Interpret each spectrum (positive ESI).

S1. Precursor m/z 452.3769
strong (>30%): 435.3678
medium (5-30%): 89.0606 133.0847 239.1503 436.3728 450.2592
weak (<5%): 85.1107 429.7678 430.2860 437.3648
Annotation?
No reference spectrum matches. Candidate ion formulas, none certain: C27H50NO4+, score 0.25. Low-mass fragments fit 89.0606 C4H9O2+. RT = 441 s

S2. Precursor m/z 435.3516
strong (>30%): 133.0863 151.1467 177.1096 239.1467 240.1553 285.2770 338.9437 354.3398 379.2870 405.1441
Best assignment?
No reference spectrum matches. No confident formula. Losses from the precursor: C4H8 to 379.2870. RT = 441 s

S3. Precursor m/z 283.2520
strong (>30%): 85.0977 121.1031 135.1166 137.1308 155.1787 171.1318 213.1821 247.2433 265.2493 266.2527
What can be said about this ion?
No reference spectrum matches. No confident formula. RT = 465 s

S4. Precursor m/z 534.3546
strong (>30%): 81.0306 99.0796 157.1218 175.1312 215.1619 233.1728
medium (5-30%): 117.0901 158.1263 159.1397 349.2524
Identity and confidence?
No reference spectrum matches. No confident formula. Low-mass fragments fit 159.1397 C9H19O2+. RT = 474 s

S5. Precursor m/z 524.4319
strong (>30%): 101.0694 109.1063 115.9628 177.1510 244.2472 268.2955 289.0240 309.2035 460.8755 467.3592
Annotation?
Tentative composition C31H58NO5+. Some main peaks are unassigned, so the spectrum may be mixed. RT = 479 s

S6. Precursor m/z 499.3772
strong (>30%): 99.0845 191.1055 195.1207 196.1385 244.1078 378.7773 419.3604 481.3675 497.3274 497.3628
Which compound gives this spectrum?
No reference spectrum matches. Candidate ion formulas, none certain: C27H51N2O6+, score 0.15. Losses from the precursor: H2O to 481.3675. RT = 489 s

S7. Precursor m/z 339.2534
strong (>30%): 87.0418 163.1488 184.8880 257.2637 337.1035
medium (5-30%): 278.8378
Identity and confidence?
Tentative composition C18H36NaO4+. A better scan would help confirm this. RT = 496 s

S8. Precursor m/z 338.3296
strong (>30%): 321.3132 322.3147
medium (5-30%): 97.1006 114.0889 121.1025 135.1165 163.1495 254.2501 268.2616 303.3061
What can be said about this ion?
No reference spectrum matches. No confident formula. Low-mass fragments fit 121.1025 C9H13+, 97.1006 C7H13+. RT = 503 s

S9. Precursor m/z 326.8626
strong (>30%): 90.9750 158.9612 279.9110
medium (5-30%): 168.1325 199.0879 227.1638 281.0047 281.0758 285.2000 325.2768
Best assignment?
Likely inorganic or metal-containing ion. A better scan would help confirm this. Estimated probability 0.65. RT = 592 s

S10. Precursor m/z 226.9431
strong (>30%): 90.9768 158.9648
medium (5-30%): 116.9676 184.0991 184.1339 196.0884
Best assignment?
Likely inorganic or metal-containing ion. A better scan would help confirm this. Estimated probability 0.78. RT = 596 s

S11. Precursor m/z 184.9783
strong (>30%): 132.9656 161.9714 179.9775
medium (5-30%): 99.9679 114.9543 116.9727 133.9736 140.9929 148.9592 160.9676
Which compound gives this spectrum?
Likely inorganic or metal-containing ion. A better scan would help confirm this. Estimated probability 0.76. RT = 599 s

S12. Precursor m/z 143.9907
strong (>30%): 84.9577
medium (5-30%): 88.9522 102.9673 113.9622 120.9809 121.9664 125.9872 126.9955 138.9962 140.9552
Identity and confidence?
Likely inorganic or metal-containing ion. Estimated probability 0.80. RT = 600 s

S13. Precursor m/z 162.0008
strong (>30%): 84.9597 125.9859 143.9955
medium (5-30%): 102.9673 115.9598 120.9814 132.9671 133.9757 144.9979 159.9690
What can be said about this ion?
Likely inorganic or metal-containing ion. Estimated probability 0.80. RT = 600 s

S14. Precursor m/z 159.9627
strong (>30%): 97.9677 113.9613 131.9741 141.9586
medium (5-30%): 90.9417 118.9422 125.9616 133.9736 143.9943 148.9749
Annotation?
Likely inorganic or metal-containing ion. Estimated probability 0.80. RT = 601 s

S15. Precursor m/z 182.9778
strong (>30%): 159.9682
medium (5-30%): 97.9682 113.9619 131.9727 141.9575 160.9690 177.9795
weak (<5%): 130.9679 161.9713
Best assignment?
Likely inorganic or metal-containing ion. Estimated probability 0.80. RT = 601 s

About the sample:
Species: Homo sapiens
MS platform: maXis
Preparation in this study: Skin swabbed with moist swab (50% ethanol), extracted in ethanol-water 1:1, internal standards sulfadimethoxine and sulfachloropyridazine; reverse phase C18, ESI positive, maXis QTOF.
This injection: method: C18 reverse phase, ESI positive, maXis; clinical group: healthy; material: facial skin swab; extract: ethanol-water 1:1
Title: Shiseido skin samples
Tags: skin, beauty products
MassIVE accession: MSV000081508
